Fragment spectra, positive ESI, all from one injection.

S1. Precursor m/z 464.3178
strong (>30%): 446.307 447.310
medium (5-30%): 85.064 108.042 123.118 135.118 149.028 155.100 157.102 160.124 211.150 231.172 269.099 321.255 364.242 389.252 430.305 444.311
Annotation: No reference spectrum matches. Formula: undetermined. Neutral losses: H2O to 446.307, HF to 444.311. Low-mass fragments fit 135.118 C10H15+. Retention 4.2 min.

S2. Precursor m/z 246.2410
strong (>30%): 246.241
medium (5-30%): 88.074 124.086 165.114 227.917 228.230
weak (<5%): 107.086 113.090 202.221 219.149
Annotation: Ion formula probably C14H32NO2+. Retention 4.3 min.

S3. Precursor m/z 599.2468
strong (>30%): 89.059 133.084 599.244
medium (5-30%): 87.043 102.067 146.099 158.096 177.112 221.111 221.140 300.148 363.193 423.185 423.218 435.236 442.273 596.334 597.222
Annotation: Ion formula probably C30H40NaO11+. Another ion of the same compound would help confirm this. Retention 4.2 min.
Assigned peaks: 87.043 C4H7O2+; 89.059 C4H9O2+; 133.084 C6H13O3+; 599.244 precursor

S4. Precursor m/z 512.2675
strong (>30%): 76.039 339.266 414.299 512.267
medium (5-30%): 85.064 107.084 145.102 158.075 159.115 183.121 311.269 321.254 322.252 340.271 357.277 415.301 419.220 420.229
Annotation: [M+H]+ of C26H41NO7S; a weak lead is CC(CCC(=O)NCC(=O)O)C1CCC2C3CC=C4CC(OS(=O)(=O)O)CCC4(C)C3CCC12C or something close to it. Class: Steroids and steroid derivatives. Retention 4.3 min.
Ranked candidates: CC(CCC(=O)NCC(=O)O)C1CCC2C3CC=C4CC(OS(=O)(=O)O)CCC4(C)C3CCC12C as [M+H]+ (0.40); CC(CCC(=O)NCC(=O)O)C1CCC2C3C(O)CC4CC(OS(=O)(=O)O)CCC4(C)C3CCC12C as [M+H-H2O]+ (0.07); other (0.53)
Assigned peaks: 76.039 C2H6NO2+; 85.064 C5H9O+; 107.084 C8H11+; 145.102 C11H13+; 159.115 C12H15+; 183.121 C11H19S+; 311.269 C23H35+; 321.254 C24H33+; 414.299 C26H40NO3+; 419.220 C24H35O4S+; 512.267 precursor

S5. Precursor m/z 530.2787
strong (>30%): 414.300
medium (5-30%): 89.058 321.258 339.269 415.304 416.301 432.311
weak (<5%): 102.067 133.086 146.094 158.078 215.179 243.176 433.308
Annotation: Likely glycodeoxycholic acid 3-sulfate, CC(CCC(=O)NCC(=O)O)C1CCC2C3CCC4CC(OS(=O)(=O)O)CCC4(C)C3CC(O)C12C or a close isomer (C26H43NO8S, [M+H]+). Class: Steroids and steroid derivatives. Retention 4.2 min.
Ranked candidates for C26H43NO8S [M+H]+: glycodeoxycholic acid 3-sulfate, CC(CCC(=O)NCC(=O)O)C1CCC2C3CCC4CC(OS(=O)(=O)O)CCC4(C)C3CC(O)C12C (0.37); CC(CCC(=O)NCC(=O)O)C1CCC2C3C(O)CC4CC(OS(=O)(=O)O)CCC4(C)C3CCC12C (0.08); glycochenodeoxycholic acid 7-sulfate, CC(CCC(=O)NCC(=O)O)C1CCC2C3C(OS(=O)(=O)O)CC4CC(O)CCC4(C)C3CCC12C (0.05); other (0.50)
Assigned peaks: 89.058 C4H9O2+; 133.086 C6H13O3+; 414.300 C23H44NO3S+; 416.301 C22H42NO6+; 432.311 C26H42NO4+

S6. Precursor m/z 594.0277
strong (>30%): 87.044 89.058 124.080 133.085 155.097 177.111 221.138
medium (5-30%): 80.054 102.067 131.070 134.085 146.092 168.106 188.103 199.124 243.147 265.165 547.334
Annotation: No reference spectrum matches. Formula: undetermined. Low-mass fragments fit 89.058 C4H9O2+, 87.044 C4H7O2+. Retention 4.1 min.

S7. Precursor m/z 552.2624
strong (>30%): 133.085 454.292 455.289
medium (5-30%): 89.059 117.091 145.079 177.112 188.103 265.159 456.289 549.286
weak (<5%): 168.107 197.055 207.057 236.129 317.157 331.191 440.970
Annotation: Ion formula probably C26H43NNaO8S+. This scan alone may not settle the call. Retention 4.2 min.
Assigned peaks: 89.059 C4H9O2+; 117.091 C6H13O2+; 133.085 C6H13O3+; 188.103 C10H15NNaO+; 197.055 C11H10NaO2+; 236.129 C10H22NO3S+; 454.292 C26H41NNaO4+

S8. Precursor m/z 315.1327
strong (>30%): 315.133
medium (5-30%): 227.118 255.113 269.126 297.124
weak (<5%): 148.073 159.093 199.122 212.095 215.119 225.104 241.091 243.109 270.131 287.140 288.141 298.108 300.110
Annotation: C17H19N2O4+; most likely C17H18N2O4 as [M+H]+. No structure assigned. Retention 4.2 min.
Assigned peaks: 148.073 C9H10NO+; 199.122 C13H15N2+; 227.118 C14H15N2O+; 243.109 C14H15N2O2+; 255.113 C15H15N2O2+; 269.126 C16H17N2O2+; 287.140 C16H19N2O3+; 297.124 C17H17N2O3+; 298.108 C17H16NO4+; 315.133 precursor

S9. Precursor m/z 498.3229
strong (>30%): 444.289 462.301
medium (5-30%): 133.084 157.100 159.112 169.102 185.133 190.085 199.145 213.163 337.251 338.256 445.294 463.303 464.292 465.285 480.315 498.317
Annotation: Ion formula probably C27H48NO5S+. Class: Steroids and steroid derivatives. Retention 4.4 min.
Ranked candidates for C27H47NO5S [M+H]+: CC(CCC(=O)NCCS(C)=O)C1CCC2C3C(O)CC4CC(O)CCC4(C)C3CC(O)C12C (0.14); CC(CCC(=O)NCCS(C)(=O)=O)C1CCC2C3C(O)CC4CC(O)CCC4(C)C3CCC12C (0.14); CC(CCC(=O)NCCS(C)(=O)=O)C1CCC2C3CCC4CC(O)CCC4(C)C3CC(O)C12C (0.03); other (0.69)
Assigned peaks: 157.100 C12H13+; 169.102 C10H17S+; 190.085 C11H12NO2+; 199.145 C15H19+; 213.163 C16H21+; 444.289 C27H42NO2S+; 462.301 C27H44NO3S+; 480.315 C27H46NO4S+; 498.317 precursor

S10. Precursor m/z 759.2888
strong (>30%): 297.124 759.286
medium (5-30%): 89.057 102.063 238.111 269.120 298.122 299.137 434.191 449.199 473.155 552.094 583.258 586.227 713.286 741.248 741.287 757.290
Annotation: Ion formula probably C39H43N4O12+. This scan alone may not settle the call. Retention 4.2 min.
Assigned peaks: 299.137 C17H19N2O3+; 759.286 precursor

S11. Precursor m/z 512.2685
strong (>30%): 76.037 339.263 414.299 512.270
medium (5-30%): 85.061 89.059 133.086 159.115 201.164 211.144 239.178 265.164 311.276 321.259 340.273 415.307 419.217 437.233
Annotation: C26H42NO7S+; most likely C26H41NO7S as [M+H]+. No structure assigned. Class: Steroids and steroid derivatives. Retention 4.3 min.
Ranked candidates: CC(CCC(=O)NCC(=O)O)C1CCC2C3CC=C4CC(OS(=O)(=O)O)CCC4(C)C3CCC12C as [M+H]+ (0.40); CC(CCC(=O)NCC(=O)O)C1CCC2C3C(O)CC4CC(OS(=O)(=O)O)CCC4(C)C3CCC12C as [M+H-H2O]+ (0.07); other (0.53)
Assigned peaks: 76.037 C2H6NO2+; 159.115 C12H15+; 239.178 C18H23+; 265.164 C12H25O6+; 311.276 C20H39S+; 339.263 C24H35O+; 414.299 C26H40NO3+; 437.233 C24H37O5S+; 512.270 precursor

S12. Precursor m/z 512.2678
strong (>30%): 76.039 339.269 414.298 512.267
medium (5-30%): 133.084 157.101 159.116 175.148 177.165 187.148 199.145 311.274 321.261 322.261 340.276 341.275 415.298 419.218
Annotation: C26H42NO7S+; most likely C26H41NO7S as [M+H]+. No structure assigned. This scan alone may not settle the call. Retention 4.2 min.
Ranked candidates: CC(CCC(=O)NCC(=O)O)C1CCC2C3CC=C4CC(OS(=O)(=O)O)CCC4(C)C3CCC12C as [M+H]+ (0.29); CC(CCC(=O)NCC(=O)O)C1CCC2C3C(O)CC4CC(OS(=O)(=O)O)CCC4(C)C3CCC12C as [M+H-H2O]+ (0.05); other (0.66)
Assigned peaks: 76.039 C2H6NO2+; 157.101 C12H13+; 159.116 C12H15+; 175.148 C13H19+; 187.148 C14H19+; 199.145 C15H19+; 414.298 C26H40NO3+; 419.218 C24H35O4S+; 512.267 precursor

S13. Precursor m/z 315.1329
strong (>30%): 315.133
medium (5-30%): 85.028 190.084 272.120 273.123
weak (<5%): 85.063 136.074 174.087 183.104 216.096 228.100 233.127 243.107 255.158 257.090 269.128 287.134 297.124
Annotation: Ion formula probably C17H19N2O4+. Retention 4.4 min.
Assigned peaks: 85.028 C4H5O2+; 85.063 C5H9O+; 136.074 C8H10NO+; 190.084 C11H12NO2+; 228.100 C14H14NO2+; 233.127 C13H17N2O2+; 257.090 C14H13N2O3+; 269.128 C16H17N2O2+; 273.123 C15H17N2O3+; 287.134 C16H19N2O3+; 297.124 C17H17N2O3+; 315.133 precursor

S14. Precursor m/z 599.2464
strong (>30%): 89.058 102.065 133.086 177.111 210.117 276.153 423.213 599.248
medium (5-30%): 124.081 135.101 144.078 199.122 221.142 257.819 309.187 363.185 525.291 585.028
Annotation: C30H40NaO11+; most likely C30H40O11 as [M+Na]+. No structure assigned. Another ion of the same compound would help confirm this. Retention 4.0 min.
Assigned peaks: 89.058 C4H9O2+; 133.086 C6H13O3+; 135.101 C6H15O3+; 309.187 C14H29O7+; 599.248 precursor

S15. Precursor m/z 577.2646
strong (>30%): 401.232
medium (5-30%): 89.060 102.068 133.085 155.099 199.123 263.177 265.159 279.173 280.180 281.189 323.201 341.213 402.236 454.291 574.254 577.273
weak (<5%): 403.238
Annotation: The ion is C30H41O11+. Retention 4.2 min.

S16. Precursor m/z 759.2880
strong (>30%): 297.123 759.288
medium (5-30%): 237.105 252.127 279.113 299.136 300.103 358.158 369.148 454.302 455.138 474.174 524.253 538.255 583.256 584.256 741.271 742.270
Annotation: Ion formula probably C39H43N4O12+. This scan alone may not settle the call. Retention 4.3 min.
Assigned peaks: 237.105 C8H17N2O6+; 741.271 C39H41N4O11+; 759.288 precursor

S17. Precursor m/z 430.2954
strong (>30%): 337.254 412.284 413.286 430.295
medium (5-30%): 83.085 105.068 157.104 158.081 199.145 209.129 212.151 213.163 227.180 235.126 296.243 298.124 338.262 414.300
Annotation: Ion formula probably C26H40NO4+. Retention 4.4 min.
Assigned peaks: 83.085 C6H11+; 105.068 C8H9+; 158.081 C7H12NO3+; 199.145 C15H19+; 209.129 C16H17+; 213.163 C16H21+; 337.254 C24H33O+; 412.284 C26H38NO3+; 430.295 precursor

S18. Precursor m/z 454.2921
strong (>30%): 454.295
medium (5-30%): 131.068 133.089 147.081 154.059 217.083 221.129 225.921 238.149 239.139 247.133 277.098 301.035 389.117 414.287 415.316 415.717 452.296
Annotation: The ion is C26H41NNaO4+. Another ion of the same compound would help confirm this. Retention 4.2 min.

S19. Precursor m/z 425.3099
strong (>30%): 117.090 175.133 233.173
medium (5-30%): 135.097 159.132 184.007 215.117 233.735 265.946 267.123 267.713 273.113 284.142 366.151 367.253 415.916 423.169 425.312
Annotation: [M+H]+ of C21H44O8; best candidate, uncertain: PPG (7), CC(O)COC(C)COC(C)COC(C)COC(C)COC(C)COC(C)CO. Class: Organooxygen compounds. Retention 4.2 min.
Ranked candidates for C21H44O8 [M+H]+: PPG (7), CC(O)COC(C)COC(C)COC(C)COC(C)COC(C)COC(C)CO (0.52); CC(O)COCC(C)OCC(C)OCC(C)OCC(C)OCC(C)OCC(C)O (0.10); other (0.38)
Assigned peaks: 117.090 C6H13O2+; 175.133 C9H19O3+; 233.173 C12H25O4+; 425.312 precursor

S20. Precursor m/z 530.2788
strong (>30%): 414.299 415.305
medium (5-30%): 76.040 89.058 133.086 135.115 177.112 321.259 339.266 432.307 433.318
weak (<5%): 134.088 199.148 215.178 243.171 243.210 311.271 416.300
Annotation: Likely glycodeoxycholic acid 3-sulfate, CC(CCC(=O)NCC(=O)O)C1CCC2C3CCC4CC(OS(=O)(=O)O)CCC4(C)C3CC(O)C12C or a close isomer (C26H43NO8S, [M+H]+). Class: Steroids and steroid derivatives. Retention 4.2 min.
Ranked candidates for C26H43NO8S [M+H]+: glycodeoxycholic acid 3-sulfate, CC(CCC(=O)NCC(=O)O)C1CCC2C3CCC4CC(OS(=O)(=O)O)CCC4(C)C3CC(O)C12C (0.36); CC(CCC(=O)NCC(=O)O)C1CCC2C3C(O)CC4CC(OS(=O)(=O)O)CCC4(C)C3CCC12C (0.08); glycochenodeoxycholic acid 7-sulfate, CC(CCC(=O)NCC(=O)O)C1CCC2C3C(OS(=O)(=O)O)CC4CC(O)CCC4(C)C3CCC12C (0.05); other (0.51)
Assigned peaks: 76.040 C2H6NO2+; 89.058 C4H9O2+; 133.086 C6H13O3+; 135.115 C10H15+; 215.178 C16H23+; 414.299 C23H44NO3S+; 416.300 C22H42NO6+; 432.307 C26H42NO4+

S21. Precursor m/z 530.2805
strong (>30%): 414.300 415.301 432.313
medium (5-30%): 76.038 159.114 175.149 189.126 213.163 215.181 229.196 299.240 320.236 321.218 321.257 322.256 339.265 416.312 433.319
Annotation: Likely glycodeoxycholic acid 3-sulfate, CC(CCC(=O)NCC(=O)O)C1CCC2C3CCC4CC(OS(=O)(=O)O)CCC4(C)C3CC(O)C12C or a close isomer (C26H43NO8S, [M+H]+). Class: Steroids and steroid derivatives. Retention 4.2 min.
Ranked candidates for C26H43NO8S [M+H]+: glycodeoxycholic acid 3-sulfate, CC(CCC(=O)NCC(=O)O)C1CCC2C3CCC4CC(OS(=O)(=O)O)CCC4(C)C3CC(O)C12C (0.36); CC(CCC(=O)NCC(=O)O)C1CCC2C3C(O)CC4CC(OS(=O)(=O)O)CCC4(C)C3CCC12C (0.08); glycochenodeoxycholic acid 7-sulfate, CC(CCC(=O)NCC(=O)O)C1CCC2C3C(OS(=O)(=O)O)CC4CC(O)CCC4(C)C3CCC12C (0.05); other (0.51)
Assigned peaks: 76.038 C2H6NO2+; 159.114 C12H15+; 189.126 C13H17O+; 215.181 C13H27S+; 229.196 C14H29S+; 299.240 C18H35OS+; 321.218 C23H29O+; 339.265 C24H35O+; 414.300 C23H44NO3S+

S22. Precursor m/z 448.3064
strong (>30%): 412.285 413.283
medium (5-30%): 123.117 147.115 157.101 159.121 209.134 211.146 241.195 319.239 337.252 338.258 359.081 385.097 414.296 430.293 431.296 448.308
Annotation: Likely glycocholic acid, CC(CCC(=O)NCC(=O)O)C1CCC2C3C(O)CC4CC(O)CCC4(C)C3CC(O)C12C or a close isomer (C26H43NO6, [M+H-H2O]+). Class: Steroids and steroid derivatives. Retention 4.4 min.
Ranked candidates for C26H43NO6 [M+H-H2O]+: glycocholic acid, CC(CCC(=O)NCC(=O)O)C1CCC2C3C(O)CC4CC(O)CCC4(C)C3CC(O)C12C (0.46); CC(CCC(=O)NCC(=O)O)C1CCC2C3CC(O)C4CC(O)CCC4(C)C3CC(O)C12C (0.08); glycohyocholic acid, CC(CCC(=O)NCC(=O)O)C1CCC2C3C(O)C(O)C4CC(O)CCC4(C)C3CCC12C (0.05); other (0.41)
Assigned peaks: 123.117 C9H15+; 147.115 C11H15+; 157.101 C12H13+; 211.146 C16H19+; 241.195 C18H25+; 319.239 C24H31+; 337.252 C24H33O+; 412.285 C26H38NO3+; 430.293 C26H40NO4+

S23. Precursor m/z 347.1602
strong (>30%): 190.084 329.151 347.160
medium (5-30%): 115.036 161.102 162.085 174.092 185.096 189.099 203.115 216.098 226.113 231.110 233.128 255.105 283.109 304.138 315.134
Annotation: C18H23N2O5+; most likely C18H22N2O5 as [M+H]+. No structure assigned. This scan alone may not settle the call. Retention 4.1 min.
Assigned peaks: 185.096 C13H13O+; 190.084 C11H12NO2+; 203.115 C12H15N2O+; 216.098 C13H14NO2+; 231.110 C13H15N2O2+; 233.128 C13H17N2O2+; 283.109 C16H15N2O3+; 315.134 C17H19N2O4+; 329.151 C18H21N2O4+; 347.160 precursor

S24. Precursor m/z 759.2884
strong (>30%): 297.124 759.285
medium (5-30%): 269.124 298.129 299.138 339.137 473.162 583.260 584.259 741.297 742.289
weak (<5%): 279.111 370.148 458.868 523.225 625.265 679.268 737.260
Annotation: Ion formula probably C39H43N4O12+. This scan alone may not settle the call. Retention 4.3 min.
Assigned peaks: 279.111 C17H15N2O2+; 370.148 C17H24NO8+; 759.285 precursor

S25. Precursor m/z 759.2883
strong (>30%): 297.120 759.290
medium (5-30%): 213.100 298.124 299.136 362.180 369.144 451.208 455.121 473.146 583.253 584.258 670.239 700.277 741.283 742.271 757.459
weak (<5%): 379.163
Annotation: Ion formula probably C39H43N4O12+. This scan alone may not settle the call. Retention 4.2 min.
Assigned peaks: 213.100 C13H13N2O+; 670.239 C36H36N3O10+; 759.290 precursor

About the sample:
Organism: Homo sapiens
MS platform: maXis
Study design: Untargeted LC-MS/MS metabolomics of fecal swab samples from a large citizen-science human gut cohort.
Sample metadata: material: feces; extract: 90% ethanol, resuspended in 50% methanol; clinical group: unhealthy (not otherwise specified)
Data set: AmericanGut3K dataset
